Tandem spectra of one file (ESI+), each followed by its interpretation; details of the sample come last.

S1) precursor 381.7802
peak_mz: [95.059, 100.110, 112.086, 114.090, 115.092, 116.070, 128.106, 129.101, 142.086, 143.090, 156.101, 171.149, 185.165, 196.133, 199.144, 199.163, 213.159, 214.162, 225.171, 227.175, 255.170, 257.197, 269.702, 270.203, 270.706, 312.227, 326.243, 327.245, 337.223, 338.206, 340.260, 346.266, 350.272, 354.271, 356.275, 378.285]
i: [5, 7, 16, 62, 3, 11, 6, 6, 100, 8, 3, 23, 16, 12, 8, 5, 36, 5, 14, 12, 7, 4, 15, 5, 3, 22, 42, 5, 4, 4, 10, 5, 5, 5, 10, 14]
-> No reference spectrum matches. Formula: undetermined. Fragments with one fitting formula: 116.070 C5H10NO2+, 100.110 C6H14N+. RT = 5.6 min

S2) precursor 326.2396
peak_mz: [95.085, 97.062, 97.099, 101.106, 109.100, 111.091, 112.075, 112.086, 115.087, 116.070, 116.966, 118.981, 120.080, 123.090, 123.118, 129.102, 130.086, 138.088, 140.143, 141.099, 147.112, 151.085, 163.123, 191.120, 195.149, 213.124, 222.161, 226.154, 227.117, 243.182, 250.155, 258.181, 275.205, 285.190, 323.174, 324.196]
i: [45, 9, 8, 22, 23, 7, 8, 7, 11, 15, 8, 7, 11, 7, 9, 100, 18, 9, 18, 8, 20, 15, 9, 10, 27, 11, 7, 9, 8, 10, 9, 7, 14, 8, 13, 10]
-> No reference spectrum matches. Formula candidates: C17H32N3O3+ (score 0.12, explains 84%). Fragments with one fitting formula: 140.143 C9H18N+, 123.118 C9H15+, 116.070 C5H10NO2+, 115.087 C5H11N2O+, 101.106 C5H13N2+, 97.099 C7H13+. RT = 5.9 min

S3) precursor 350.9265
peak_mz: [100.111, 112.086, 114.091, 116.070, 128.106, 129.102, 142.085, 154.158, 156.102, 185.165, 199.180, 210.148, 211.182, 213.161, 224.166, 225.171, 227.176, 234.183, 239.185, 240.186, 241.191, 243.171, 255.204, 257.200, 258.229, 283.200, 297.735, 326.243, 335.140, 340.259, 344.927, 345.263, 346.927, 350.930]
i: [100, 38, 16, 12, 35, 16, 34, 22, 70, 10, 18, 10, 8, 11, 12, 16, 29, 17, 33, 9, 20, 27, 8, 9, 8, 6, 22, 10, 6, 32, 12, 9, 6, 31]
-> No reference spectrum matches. Formula: undetermined. Fragments with one fitting formula: 116.070 C5H10NO2+, 100.111 C6H14N+. RT = 5.8 min

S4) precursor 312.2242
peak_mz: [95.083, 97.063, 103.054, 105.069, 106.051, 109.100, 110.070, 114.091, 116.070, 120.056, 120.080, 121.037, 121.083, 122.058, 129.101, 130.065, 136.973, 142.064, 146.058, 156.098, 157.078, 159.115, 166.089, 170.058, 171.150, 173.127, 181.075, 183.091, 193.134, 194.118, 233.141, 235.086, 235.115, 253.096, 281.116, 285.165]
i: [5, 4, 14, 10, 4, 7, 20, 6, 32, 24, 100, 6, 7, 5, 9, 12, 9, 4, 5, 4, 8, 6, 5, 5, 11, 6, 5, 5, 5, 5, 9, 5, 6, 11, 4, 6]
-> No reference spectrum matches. Formula candidates: C16H30N3O3+ (score 0.09, explains 80%). Fragments with one fitting formula: 171.150 C9H19N2O+, 116.070 C5H10NO2+. RT = 5.6 min

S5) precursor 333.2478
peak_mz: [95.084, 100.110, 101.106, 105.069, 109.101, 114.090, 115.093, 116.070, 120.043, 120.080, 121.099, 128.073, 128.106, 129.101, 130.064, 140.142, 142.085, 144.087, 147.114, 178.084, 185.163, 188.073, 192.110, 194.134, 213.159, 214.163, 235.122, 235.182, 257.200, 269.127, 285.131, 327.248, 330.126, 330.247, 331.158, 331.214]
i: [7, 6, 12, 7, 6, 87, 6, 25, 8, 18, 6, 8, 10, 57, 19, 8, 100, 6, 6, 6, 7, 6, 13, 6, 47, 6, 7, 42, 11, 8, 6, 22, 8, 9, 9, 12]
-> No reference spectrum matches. Formula candidates: C15H33N4O4+ (score 0.09, explains 79%). Fragments with one fitting formula: 140.142 C9H18N+, 116.070 C5H10NO2+, 101.106 C5H13N2+, 100.110 C6H14N+. RT = 5.8 min

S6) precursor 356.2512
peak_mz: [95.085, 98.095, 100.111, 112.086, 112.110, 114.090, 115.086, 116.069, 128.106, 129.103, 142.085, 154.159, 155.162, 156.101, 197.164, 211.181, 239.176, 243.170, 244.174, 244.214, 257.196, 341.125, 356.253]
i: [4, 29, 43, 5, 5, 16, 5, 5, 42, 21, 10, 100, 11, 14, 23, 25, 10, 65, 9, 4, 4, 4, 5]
label: ["C7H11+", "C6H12N+", "C6H14N+", "C5H10N3+", "C7H14N+", "C6H12NO+", "C5H11N2O+", "C5H10NO2+", "C7H14NO+", null, "C7H12NO2+", "C10H20N+", null, "C8H14NO2+", "C11H21N2O+", "C12H23N2O+", "C13H23N2O2+", null, null, null, null, null, "C18H34N3O4+ precursor"]
-> C18H34N3O4+; most likely C18H33N3O4 as [M+H]+. No structure assigned. A better scan would help confirm this. Confidence 0.73. RT = 5.7 min

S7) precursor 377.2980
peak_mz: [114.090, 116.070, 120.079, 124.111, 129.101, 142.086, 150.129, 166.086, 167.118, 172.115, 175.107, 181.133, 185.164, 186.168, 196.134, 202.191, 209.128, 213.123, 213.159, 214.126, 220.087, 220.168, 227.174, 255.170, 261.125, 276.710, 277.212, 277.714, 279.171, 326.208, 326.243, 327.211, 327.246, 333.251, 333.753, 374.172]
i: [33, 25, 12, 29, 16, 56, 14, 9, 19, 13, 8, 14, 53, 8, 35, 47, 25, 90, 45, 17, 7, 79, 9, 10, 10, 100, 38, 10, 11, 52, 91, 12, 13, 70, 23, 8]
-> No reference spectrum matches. Formula: undetermined. Fragments with one fitting formula: 116.070 C5H10NO2+. RT = 5.9 min

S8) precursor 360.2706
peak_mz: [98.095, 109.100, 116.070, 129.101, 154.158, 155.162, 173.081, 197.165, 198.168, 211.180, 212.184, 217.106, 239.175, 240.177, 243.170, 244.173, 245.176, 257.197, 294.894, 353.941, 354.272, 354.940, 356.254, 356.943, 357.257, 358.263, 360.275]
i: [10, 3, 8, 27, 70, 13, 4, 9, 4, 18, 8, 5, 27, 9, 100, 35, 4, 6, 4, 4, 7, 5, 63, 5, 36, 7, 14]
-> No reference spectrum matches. Formula: undetermined. Fragments with one fitting formula: 154.158 C10H20N+, 116.070 C5H10NO2+, 98.095 C6H12N+. RT = 5.7 min

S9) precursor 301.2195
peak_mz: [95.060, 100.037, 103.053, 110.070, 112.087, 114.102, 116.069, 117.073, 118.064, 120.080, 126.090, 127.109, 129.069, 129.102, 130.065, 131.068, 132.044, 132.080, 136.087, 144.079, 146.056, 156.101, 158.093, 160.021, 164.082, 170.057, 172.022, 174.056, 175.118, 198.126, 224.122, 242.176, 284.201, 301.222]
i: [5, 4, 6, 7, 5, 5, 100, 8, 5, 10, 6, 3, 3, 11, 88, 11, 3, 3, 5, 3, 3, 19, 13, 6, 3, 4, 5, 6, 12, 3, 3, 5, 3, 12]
label: ["C5H7N2+", null, "C8H7+", "C5H8N3+", "C5H10N3+", "C5H12N3+", "C5H10NO2+", null, "C8H8N+", "C8H10N+", "C7H12NO+", null, null, null, "C9H8N+", null, null, null, "C7H10N3+", null, null, "C8H14NO2+", null, null, null, null, null, null, "C6H15N4O2+", null, null, "C13H24NO3+ loss of CH5N3", null, "C14H29N4O3+ precursor"]
-> Tentative composition C14H29N4O3+. A better scan would help confirm this. Confidence 0.65. RT = 5.7 min

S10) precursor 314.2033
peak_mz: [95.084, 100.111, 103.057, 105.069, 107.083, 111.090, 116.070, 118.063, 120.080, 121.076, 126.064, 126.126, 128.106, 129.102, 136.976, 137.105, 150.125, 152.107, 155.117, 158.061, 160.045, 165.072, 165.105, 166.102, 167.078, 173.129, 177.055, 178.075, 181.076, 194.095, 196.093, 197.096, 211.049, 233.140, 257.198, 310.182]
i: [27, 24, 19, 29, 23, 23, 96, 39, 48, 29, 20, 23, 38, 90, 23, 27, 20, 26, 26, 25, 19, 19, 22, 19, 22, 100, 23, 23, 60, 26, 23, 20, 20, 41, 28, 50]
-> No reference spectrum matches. Formula: undetermined. Fragments with one fitting formula: 126.126 C8H16N+, 116.070 C5H10NO2+, 100.111 C6H14N+. RT = 5.8 min

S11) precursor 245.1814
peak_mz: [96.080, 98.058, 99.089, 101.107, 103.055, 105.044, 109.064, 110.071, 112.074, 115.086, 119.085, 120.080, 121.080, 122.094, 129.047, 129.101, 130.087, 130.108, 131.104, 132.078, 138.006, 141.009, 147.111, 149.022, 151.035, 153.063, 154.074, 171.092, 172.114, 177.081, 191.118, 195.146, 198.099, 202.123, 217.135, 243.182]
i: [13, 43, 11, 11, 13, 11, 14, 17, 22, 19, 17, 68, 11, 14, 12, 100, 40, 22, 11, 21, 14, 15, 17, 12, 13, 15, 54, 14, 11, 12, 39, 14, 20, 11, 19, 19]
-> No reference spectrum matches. Formula candidates: C12H25N2O3+ (score 0.10, explains 63%). Fragments with one fitting formula: 101.107 C5H13N2+, 99.089 C5H11N2+. RT = 5.8 min

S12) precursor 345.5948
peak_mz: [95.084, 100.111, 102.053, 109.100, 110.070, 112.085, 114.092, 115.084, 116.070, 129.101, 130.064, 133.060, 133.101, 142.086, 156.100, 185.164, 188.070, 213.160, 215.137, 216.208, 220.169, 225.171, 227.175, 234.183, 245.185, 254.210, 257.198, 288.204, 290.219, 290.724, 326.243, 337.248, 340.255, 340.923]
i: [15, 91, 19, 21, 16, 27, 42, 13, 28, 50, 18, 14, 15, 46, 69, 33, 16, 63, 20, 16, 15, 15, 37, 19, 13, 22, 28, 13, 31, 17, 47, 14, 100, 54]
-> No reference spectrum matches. Formula: undetermined. Fragments with one fitting formula: 116.070 C5H10NO2+, 102.053 C4H8NO2+, 100.111 C6H14N+. RT = 5.8 min

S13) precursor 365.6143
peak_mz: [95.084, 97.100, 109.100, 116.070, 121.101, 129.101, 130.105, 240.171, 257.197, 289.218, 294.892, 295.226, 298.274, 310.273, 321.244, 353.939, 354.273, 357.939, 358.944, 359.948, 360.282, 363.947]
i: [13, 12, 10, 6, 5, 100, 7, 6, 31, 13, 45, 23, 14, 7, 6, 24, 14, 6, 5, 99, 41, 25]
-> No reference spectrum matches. Formula: undetermined. Fragments with one fitting formula: 116.070 C5H10NO2+, 97.100 C7H13+. RT = 5.7 min

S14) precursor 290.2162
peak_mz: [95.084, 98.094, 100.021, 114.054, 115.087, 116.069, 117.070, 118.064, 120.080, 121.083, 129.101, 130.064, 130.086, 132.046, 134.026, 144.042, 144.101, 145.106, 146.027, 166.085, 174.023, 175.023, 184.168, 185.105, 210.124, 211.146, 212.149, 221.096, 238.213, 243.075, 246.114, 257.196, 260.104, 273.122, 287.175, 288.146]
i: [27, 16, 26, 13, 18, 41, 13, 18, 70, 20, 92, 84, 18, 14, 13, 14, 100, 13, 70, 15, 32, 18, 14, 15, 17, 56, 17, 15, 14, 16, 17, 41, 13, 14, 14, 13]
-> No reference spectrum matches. Formula: undetermined. Fragments with one fitting formula: 116.069 C5H10NO2+, 115.087 C5H11N2O+, 98.094 C6H12N+. RT = 5.7 min

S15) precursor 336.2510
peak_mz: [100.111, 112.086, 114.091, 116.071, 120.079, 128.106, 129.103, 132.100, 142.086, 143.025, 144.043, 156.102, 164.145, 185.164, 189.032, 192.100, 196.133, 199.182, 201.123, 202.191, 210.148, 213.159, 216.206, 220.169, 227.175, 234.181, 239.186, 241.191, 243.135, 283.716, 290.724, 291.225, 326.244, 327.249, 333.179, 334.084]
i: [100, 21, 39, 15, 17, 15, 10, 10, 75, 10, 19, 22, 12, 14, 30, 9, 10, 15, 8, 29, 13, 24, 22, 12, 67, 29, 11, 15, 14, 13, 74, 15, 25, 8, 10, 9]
label: ["C6H14N+", null, "C6H12NO+", "C5H10NO2+", "C8H10N+", "C7H14NO+", null, "C6H14NO2+", "C7H12NO2+", null, "C9H6NO+", "C8H14NO2+", null, null, null, "C11H14NO2+", "C11H18NO2+", null, null, null, "C12H20NO2+", null, null, "C14H22NO+", null, null, null, "C18H25+ loss of C2H9NO3", null, null, null, null, null, null, null, null]
-> C20H34NO3+; most likely C20H33NO3 as [M+H]+. No structure assigned. Confidence 0.72. RT = 5.6 min.
Possible structures for C20H33NO3 [M+H]+ (probability): Oxeladin, CCN(CC)CCOCCOC(=O)C(CC)(CC)c1ccccc1 (25%) | CCCCCCCCCCCNC(Cc1ccc(O)cc1)C(=O)O (6%) | something else (69%)

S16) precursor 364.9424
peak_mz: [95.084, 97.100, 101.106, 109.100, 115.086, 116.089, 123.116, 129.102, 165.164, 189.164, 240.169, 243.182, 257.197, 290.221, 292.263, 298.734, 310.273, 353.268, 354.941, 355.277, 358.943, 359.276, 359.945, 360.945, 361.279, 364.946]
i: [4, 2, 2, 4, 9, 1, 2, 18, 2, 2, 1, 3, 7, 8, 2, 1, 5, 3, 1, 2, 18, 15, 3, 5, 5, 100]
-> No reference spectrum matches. Formula: undetermined. Fragments with one fitting formula: 115.086 C5H11N2O+, 101.106 C5H13N2+, 97.100 C7H13+. RT = 5.8 min

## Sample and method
Organism or sample type: Photorhabdus or Xenorhabdus
Acquired on: impact
Preparation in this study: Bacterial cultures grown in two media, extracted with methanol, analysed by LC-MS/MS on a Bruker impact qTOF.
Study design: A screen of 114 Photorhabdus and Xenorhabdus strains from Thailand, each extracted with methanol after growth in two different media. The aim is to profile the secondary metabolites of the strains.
This injection: method: Bruker impact qTOF LC-MS/MS; material: bacterial culture extract; extract: methanol
Dataset: PhotoXeno Thai screen
Keywords: Thailand, Bacteria, Xenorhabdus, Photorhabdus
